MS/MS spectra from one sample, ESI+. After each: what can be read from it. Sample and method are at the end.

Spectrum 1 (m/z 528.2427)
+ <5%: m/z 71.0857 [C5H11+], 81.0699 [C6H9+], 85.1010 [C6H13+], 95.0491 [C6H7O+], 139.1479 [C10H19+], 211.8961, 252.2487, 297.1493
++ 5-20%: m/z 55.0545 [C4H7+], 57.0702 [C4H9+], 111.1167 [C8H15+], 125.1321 [C9H17+], 195.2102 [C14H27+], 353.2143 [C20H33O3S+ (C6H9NO3S lost)]
+++ 20-50%: m/z 69.0700 [C5H9+], 83.0855 [C6H11+], 97.1008 [C7H13+]
++++ >50%: m/z 528.2432 [C26H42NO6S2+ precursor]
Annotation?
Tentative composition C26H42NO6S2+. tR 10.3 min.

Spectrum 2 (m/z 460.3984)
+ <5%: m/z 70.0653 [C4H8N+], 97.1009 [C7H13+], 197.1530 [C12H21O2+]
++ 5-20%: m/z 60.0447 [C2H6NO+], 67.0544 [C5H7+], 69.0700 [C5H9+], 81.0698 [C6H9+], 83.0854 [C6H11+], 109.1009 [C8H13+], 198.2212 [C13H28N+], 232.1902 [C12H26NO3+], 286.2365 [C16H32NO3+ (C10H22O2 lost)], 424.3777 [C26H50NO3+ (2 H2O lost)]
+++ 20-50%: m/z 95.0853 [C7H11+], 210.2211 [C14H28N+], 228.2317 [C14H30NO+]
++++ >50%: m/z 442.3880 [C26H52NO4+ (H2O lost)], 460.3984 [C26H54NO5+ precursor]
Best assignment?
Tentatively the lipid Cer 26:0;O4 (C26H53NO5, [M+H]+). tR 10.0 min.

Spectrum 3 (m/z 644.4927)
+ <5%: m/z 91.9387, 95.8806, 97.1010, 137.0391, 257.2454, 347.2047, 437.8403, 475.2099
++ 5-20%: m/z 85.1012 [C6H13+], 87.0439 [C4H7O2+], 177.1116 [C8H17O4+]
+++ 20-50%: m/z 57.0702 [C4H9+], 71.0856 [C5H11+], 133.0854 [C6H13O3+], 644.4943 [C32H70NO11+ precursor]
++++ >50%: m/z 89.0595 [C4H9O2+]
Best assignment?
[M+NH4]+ of C32H66O11; a weak lead is CCCCCCCCCCCCOCCOCCOCCOCCOCCOCCOCCOCCOCCOCCO or something close to it. Class: Organooxygen compounds. tR 9.7 min.
Ranked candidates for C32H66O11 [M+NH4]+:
  CCCCCCCCCCCCOCCOCCOCCOCCOCCOCCOCCOCCOCCOCCO (52%)
  not listed (48%)

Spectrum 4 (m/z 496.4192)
++ 5-20%: m/z 71.0857 [C5H11+], 85.1013 [C6H13+], 103.0905, 177.1110, 283.1737 [C12H27O7+], 353.7175, 369.2426, 478.6879
+++ 20-50%: m/z 57.0703 [C4H9+], 133.0856
++++ >50%: m/z 89.0595, 370.2415, 455.3096, 479.3947 [C26H55O7+ (NH3 lost)], 496.4216 [C26H58NO7+ precursor]
Identity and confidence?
Ion C26H58NO7+, likely [M+NH4]+ of C26H54O7; structure open. tR 10.3 min.
Ranked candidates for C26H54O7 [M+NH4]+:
  3,6,9,12,15,18-Hexaoxadotriacontan-1-ol, CCCCCCCCCCCCCCOCCOCCOCCOCCOCCOCCO (39%)
  not listed (61%)

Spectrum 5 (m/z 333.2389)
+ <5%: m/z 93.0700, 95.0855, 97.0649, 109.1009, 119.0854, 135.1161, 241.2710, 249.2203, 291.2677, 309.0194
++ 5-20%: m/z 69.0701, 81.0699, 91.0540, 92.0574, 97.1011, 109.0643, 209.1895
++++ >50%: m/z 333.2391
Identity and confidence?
Fragments with one fitting formula: 135.1161 C10H15+, 119.0854 C9H11+, 109.1009 C8H13+, 109.0643 C7H9O+, 97.1011 C7H13+, 97.0649 C6H9O+, 95.0855 C7H11+, 93.0700 C7H9+, 91.0540 C7H7+, 81.0699 C6H9+, 69.0701 C5H9+. tR 9.8 min.

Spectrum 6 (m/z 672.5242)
+ <5%: m/z 87.0440 [C4H7O2+], 117.0910, 163.0039, 207.0324, 208.8457, 382.7463, 398.4239
++ 5-20%: m/z 73.0649 [C4H9O+], 85.1012 [C6H13+], 177.1116 [C8H17O4+]
+++ 20-50%: m/z 57.0703 [C4H9+], 71.0857 [C5H11+], 133.0856 [C6H13O3+], 672.5261 [C34H74NO11+ precursor]
++++ >50%: m/z 89.0595 [C4H9O2+]
What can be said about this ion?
[M+NH4]+ of C34H70O11; a weak lead is CCCCCCCCCCCCCCOCCOCCOCCOCCOCCOCCOCCOCCOCCOCCO or something close to it. tR 10.2 min.
Ranked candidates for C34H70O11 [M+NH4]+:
  CCCCCCCCCCCCCCOCCOCCOCCOCCOCCOCCOCCOCCOCCOCCO (60%)
  not listed (40%)

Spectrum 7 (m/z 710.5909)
+ <5%: m/z 162.1122 [C7H16NO3+]
++ 5-20%: m/z 55.0182 [C3H3O+], 60.0811 [C3H10N+], 69.0700 [C5H9+], 83.0854 [C6H11+], 93.0692 [C7H9+], 109.1011 [C8H13+], 120.9657, 121.1008 [C9H13+]
+++ 20-50%: m/z 58.0655 [C3H8N+], 67.0544 [C5H7+], 81.0701 [C6H9+], 95.0852 [C7H11+], 111.0802 [C7H11O+], 144.1014 [C7H14NO2+], 164.0079
++++ >50%: m/z 692.5806 [C42H78NO6+ (H2O lost)], 710.5918 [C42H80NO7+ precursor]
What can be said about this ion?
Tentative composition C42H80NO7+. tR 10.2 min.

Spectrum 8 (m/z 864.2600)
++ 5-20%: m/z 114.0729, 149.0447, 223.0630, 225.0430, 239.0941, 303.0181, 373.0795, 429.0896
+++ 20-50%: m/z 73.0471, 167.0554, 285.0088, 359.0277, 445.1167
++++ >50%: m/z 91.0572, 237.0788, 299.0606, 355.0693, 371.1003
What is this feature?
Likely siloxane background ion. tR 10.6 min.

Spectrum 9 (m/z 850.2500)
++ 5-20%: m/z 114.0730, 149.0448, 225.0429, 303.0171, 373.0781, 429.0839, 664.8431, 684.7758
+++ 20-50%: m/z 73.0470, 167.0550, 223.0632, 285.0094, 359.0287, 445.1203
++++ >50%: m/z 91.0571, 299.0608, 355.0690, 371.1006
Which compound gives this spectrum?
Likely siloxane background ion. tR 10.4 min.

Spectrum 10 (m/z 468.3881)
+ <5%: m/z 69.0702, 73.0649 [C4H9O+], 97.1011, 99.1163, 107.0701, 111.1169, 130.0859, 301.2734
++ 5-20%: m/z 85.1011 [C6H13+], 177.1116, 257.2475 [C16H33O2+], 283.1752 [C12H27O7+ (C12H27N lost)]
+++ 20-50%: m/z 57.0702 [C4H9+], 71.0856 [C5H11+], 133.0856
++++ >50%: m/z 89.0596, 451.3618 [C24H51O7+ (NH3 lost)], 468.3889 [C24H54NO7+ precursor]
Which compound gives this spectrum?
[M+NH4]+ of C24H50O7; a weak lead is Hexaethylene glycol monododecyl ether, CCCCCCCCCCCCOCCOCCOCCOCCOCCOCCO or something close to it. Class: Organooxygen compounds. tR 9.8 min.
Ranked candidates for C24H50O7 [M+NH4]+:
  Hexaethylene glycol monododecyl ether, CCCCCCCCCCCCOCCOCCOCCOCCOCCOCCO (56%)
  not listed (44%)

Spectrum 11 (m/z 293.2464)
+ <5%: m/z 69.0700 [C5H9+], 83.0855 [C6H11+], 93.0696 [C7H9+], 121.1009 [C9H13+ (C10H20O2 lost)], 133.0645 [C9H9O+ (C10H24O lost)], 151.1475 [C11H19+ (C8H14O2 lost)], 175.1478 [C13H19+ (C6H14O2 lost)], 237.1840 [C15H25O2+ (C4H8 lost)]
++ 5-20%: m/z 57.0703 [C4H9+], 67.0544 [C5H7+], 85.0647 [C5H9O+], 109.1009 [C8H13+ (C11H20O2 lost)], 123.1165 [C9H15+ (C10H18O2 lost)], 137.1322 [C10H17+ (C9H16O2 lost)], 275.2367 [C19H31O+ (H2O lost)]
+++ 20-50%: m/z 81.0699 [C6H9+], 95.0853 [C7H11+ (C12H22O2 lost)]
++++ >50%: m/z 293.2464 [C19H33O2+ precursor]
What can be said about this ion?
Tentatively the lipid FA 18:3 methyl ester (C19H32O2, [M+H]+). tR 9.7 min.

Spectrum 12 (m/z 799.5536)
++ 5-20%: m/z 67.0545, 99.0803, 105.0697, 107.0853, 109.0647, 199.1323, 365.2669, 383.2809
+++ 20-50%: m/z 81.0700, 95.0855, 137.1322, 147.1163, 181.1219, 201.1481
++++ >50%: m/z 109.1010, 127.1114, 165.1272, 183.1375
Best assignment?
Fragments with one fitting formula: 165.1272 C11H17O+, 147.1163 C11H15+, 137.1322 C10H17+, 127.1114 C8H15O+, 109.1010 C8H13+, 109.0647 C7H9O+, 107.0853 C8H11+, 105.0697 C8H9+, 99.0803 C6H11O+, 95.0855 C7H11+, 81.0700 C6H9+, 67.0545 C5H7+. tR 10.3 min.

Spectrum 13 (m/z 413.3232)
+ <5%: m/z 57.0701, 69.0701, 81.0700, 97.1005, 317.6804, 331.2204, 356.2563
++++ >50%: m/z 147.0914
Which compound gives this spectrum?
The ion is C22H46NaO5+. Another ion of the same compound would help confirm this. tR 10.3 min.

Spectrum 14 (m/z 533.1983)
+ <5%: m/z 50.9345, 52.9659, 69.0701 [C5H9+], 83.0853 [C6H11+], 88.9821, 90.0284, 95.0854 [C7H11+], 109.1009 [C8H13+], 116.0225 [C6H5NaO+•], 133.1008 [C10H13+], 375.1543, 385.2501, 456.3990
++ 5-20%: m/z 375.1939 [C25H27O3+ (CH11NaO3S2 lost)]
+++ 20-50%: m/z 117.0306 [C6H6NaO+]
++++ >50%: m/z 533.2001 [C26H38NaO6S2+ precursor]
What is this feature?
Ion C26H38NaO6S2+, likely [M+Na]+ of C26H38O6S2; structure open. A better scan would help confirm this. tR 10.3 min.
Ranked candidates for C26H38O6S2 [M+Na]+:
  CCCCCCCCCCCCCC(S(=O)(=O)Oc1ccccc1)S(=O)(=O)Oc1ccccc1 (in silico) (10%)
  not listed (90%)

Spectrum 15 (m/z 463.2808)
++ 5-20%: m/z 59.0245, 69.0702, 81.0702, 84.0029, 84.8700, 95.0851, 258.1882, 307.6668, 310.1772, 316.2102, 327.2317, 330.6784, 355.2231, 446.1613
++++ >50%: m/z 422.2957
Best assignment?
Fragments with one fitting formula: 95.0851 C7H11+, 81.0702 C6H9+, 69.0702 C5H9+. tR 10.5 min.

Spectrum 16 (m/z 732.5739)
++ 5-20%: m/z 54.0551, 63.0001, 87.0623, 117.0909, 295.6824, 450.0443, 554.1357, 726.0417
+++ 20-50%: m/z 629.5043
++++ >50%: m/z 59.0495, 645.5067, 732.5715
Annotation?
Fragments with one fitting formula: 117.0909 C6H13O2+, 59.0495 C3H7O+. tR 10.2 min.

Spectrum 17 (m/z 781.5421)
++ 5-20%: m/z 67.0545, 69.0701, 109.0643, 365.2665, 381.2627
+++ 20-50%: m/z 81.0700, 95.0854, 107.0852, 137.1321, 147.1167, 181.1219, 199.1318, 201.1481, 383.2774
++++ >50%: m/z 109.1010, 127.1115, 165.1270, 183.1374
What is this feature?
Fragments with one fitting formula: 165.1270 C11H17O+, 147.1167 C11H15+, 137.1321 C10H17+, 127.1115 C8H15O+, 109.1010 C8H13+, 109.0643 C7H9O+, 107.0852 C8H11+, 95.0854 C7H11+, 81.0700 C6H9+, 69.0701 C5H9+, 67.0545 C5H7+. tR 10.4 min.

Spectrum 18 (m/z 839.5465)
+ <5%: m/z 67.0546, 147.1165 [C11H15+]
++ 5-20%: m/z 95.0854 [C7H11+], 127.1118 [C8H15O+], 165.1272 [C11H17O+], 221.1153 [C11H18NaO3+], 349.2355 [C21H33O4+], 525.3040 [C28H45O9+], 623.4108 [C33H60NaO9+], 639.4033
+++ 20-50%: m/z 109.1009 [C8H13+], 125.0206 [C4H6NaO3+]
++++ >50%: m/z 223.1300 [C11H20NaO3+], 239.1247 [C11H20NaO4+], 325.1615 [C15H26NaO6+], 423.2708 [C22H40NaO6+], 439.2658 [C22H40NaO7+], 839.5458 [C44H80NaO13+ precursor]
Best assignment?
Ion C44H80NaO13+, likely [M+Na]+ of C44H80O13; structure open. Another ion of the same compound would help confirm this. tR 10.4 min.

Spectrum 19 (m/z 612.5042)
+ <5%: m/z 69.0703, 69.9855, 73.0388, 145.1222 [C8H17O2+], 211.1419, 283.2637, 565.5732
++ 5-20%: m/z 55.0546 [C4H7+], 73.0651 [C4H9O+], 83.0857 [C6H11+], 117.0911 [C6H13O2+], 133.0857, 177.1121
+++ 20-50%: m/z 57.0702 [C4H9+], 71.0858 [C5H11+], 85.1011 [C6H13+]
++++ >50%: m/z 89.0595, 612.5037 [C32H70NO9+ precursor]
What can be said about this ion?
[M+NH4]+ of C32H66O9; a weak lead is CCCCCCCCCCCCOCCOCCOCCOCCOCCOCCOCCOCCOCCCC or something close to it. Class: Organooxygen compounds. tR 10.6 min.
Ranked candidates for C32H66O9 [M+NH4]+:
  CCCCCCCCCCCCOCCOCCOCCOCCOCCOCCOCCOCCOCCCC (65%)
  CCCCCCCCCCCCCCCCOCCOCCOCCOCCOCCOCCOCCOCCO (4%)
  not listed (31%)

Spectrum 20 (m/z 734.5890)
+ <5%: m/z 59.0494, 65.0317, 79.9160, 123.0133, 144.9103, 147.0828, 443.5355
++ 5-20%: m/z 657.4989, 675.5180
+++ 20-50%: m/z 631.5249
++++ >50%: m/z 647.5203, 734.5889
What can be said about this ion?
Ranked ion formulas (unconfirmed): C42H81NNaO7+ (score 0.17, explains 51%). tR 10.0 min.

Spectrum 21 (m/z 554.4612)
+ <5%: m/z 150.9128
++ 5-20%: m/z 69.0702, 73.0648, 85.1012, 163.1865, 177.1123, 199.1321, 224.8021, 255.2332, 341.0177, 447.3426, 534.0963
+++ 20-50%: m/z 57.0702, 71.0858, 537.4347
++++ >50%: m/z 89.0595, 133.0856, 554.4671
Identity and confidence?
Precursor loses NH3 to 537.4347. Fragments with one fitting formula: 133.0856 C6H13O3+, 89.0595 C4H9O2+, 85.1012 C6H13+, 73.0648 C4H9O+, 71.0858 C5H11+, 69.0702 C5H9+, 57.0702 C4H9+. tR 10.5 min.

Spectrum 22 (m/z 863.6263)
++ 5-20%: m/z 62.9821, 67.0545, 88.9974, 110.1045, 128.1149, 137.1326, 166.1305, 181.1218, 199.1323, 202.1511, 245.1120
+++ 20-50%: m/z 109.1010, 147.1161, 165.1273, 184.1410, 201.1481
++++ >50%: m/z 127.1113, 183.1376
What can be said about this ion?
Fragments with one fitting formula: 165.1273 C11H17O+, 147.1161 C11H15+, 137.1326 C10H17+, 127.1113 C8H15O+, 109.1010 C8H13+, 67.0545 C5H7+. tR 10.4 min.

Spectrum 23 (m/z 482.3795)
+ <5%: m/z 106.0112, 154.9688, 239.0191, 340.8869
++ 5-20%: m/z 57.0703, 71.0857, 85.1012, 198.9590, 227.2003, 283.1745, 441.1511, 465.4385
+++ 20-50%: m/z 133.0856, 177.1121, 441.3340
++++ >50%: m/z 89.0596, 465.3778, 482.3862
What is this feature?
Fragments with one fitting formula: 133.0856 C6H13O3+, 89.0596 C4H9O2+, 85.1012 C6H13+, 71.0857 C5H11+. tR 10.1 min.

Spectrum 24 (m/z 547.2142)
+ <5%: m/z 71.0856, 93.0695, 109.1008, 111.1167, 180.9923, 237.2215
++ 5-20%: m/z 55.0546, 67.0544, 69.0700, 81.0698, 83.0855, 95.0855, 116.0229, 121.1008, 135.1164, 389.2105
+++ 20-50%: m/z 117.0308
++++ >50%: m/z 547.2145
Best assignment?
Fragments with one fitting formula: 135.1164 C10H15+, 121.1008 C9H13+, 111.1167 C8H15+, 109.1008 C8H13+, 95.0855 C7H11+, 93.0695 C7H9+, 83.0855 C6H11+, 81.0698 C6H9+, 71.0856 C5H11+, 69.0700 C5H9+, 67.0544 C5H7+, 55.0546 C4H7+. tR 10.4 min.

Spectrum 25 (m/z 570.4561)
+ <5%: m/z 69.0700 [C5H9+], 83.0856
++ 5-20%: m/z 73.0649 [C4H9O+], 85.1011 [C6H13+], 87.0440 [C4H7O2+], 97.1010 [C7H13+], 117.0906 [C6H13O2+], 177.1122 [C8H17O4+], 227.2002 [C14H27O2+], 553.4291 [C29H61O9+ (NH3 lost)]
+++ 20-50%: m/z 57.0702 [C4H9+], 71.0857 [C5H11+], 133.0855 [C6H13O3+]
++++ >50%: m/z 89.0596 [C4H9O2+], 570.4576 [C29H64NO9+ precursor]
Best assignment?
[M+NH4]+ of C29H60O9; a weak lead is CCCCCCCCCCCCCOCCOCCOCCOCCOCCOCCOCCOCCO or something close to it. Class: Organooxygen compounds. tR 10.0 min.
Ranked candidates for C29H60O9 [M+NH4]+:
  CCCCCCCCCCCCCOCCOCCOCCOCCOCCOCCOCCOCCO (41%)
  CC(C)CCCCCCCCCCOCCOCCOCCOCCOCCOCCOCCOCCO (10%)
  not listed (49%)

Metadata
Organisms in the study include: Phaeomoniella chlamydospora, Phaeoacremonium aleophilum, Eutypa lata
Acquired on: Q Exactive
Sample: material: fungal culture extract
Project: Fungal Siderophores
Repository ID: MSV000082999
